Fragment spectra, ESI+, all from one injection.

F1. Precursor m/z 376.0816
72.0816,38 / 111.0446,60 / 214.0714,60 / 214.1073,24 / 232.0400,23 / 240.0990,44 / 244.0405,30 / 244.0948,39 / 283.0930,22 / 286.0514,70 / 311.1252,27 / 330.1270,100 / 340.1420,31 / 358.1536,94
Neutral losses: C5H8O4 to 244.0405. Fragments with one fitting formula: 111.0446 C6H7O2+, 72.0816 C4H10N+. Observed at 2.7 min.

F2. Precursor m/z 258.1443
84.0451,100 "C4H6NO+ loss of C7H14N2O3" / 97.0291,11 "C5H5O2+ loss of C6H15N3O2" / 125.0476,14 "C6H7NO2+•" / 129.0663,20 "C5H9N2O2+ loss of C6H11NO2" / 130.0502,41 "C5H8NO3+ loss of C6H12N2O" / 147.0768,9 "C5H11N2O3+ loss of C6H9NO" / 152.0710,10 "C8H10NO2+ loss of C3H10N2O2" / 167.0821,5 "C8H11N2O2+ loss of C3H9NO2" / 195.0769,12 "C9H11N2O3+ loss of C2H9NO" / 198.0765,5 "C9H12NO4+ loss of C2H8N2" / 213.0876,5 "C9H13N2O4+ loss of C2H7N" / 223.0719,14 / 241.0821,26 / 241.1182,6
Ion formula probably C11H20N3O4+. Another ion of the same compound would help confirm this. Observed at 2.7 min.

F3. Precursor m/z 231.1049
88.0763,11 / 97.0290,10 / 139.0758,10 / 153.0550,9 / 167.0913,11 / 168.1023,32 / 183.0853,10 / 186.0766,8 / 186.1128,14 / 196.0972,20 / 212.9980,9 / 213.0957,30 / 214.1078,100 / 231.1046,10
Neutral losses: H2O to 213.0957. Fragments with one fitting formula: 97.0290 C5H5O2+. Observed at 2.7 min.

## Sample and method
Source given for the study: cereal vinegar sediment (food)
Mass spectrometer: Q Exactive HF-X
Extract: 80% methanol
Method: positive mode, HSS T3, Q Exactive HF-X
Material: cereal vinegar sediment
Study: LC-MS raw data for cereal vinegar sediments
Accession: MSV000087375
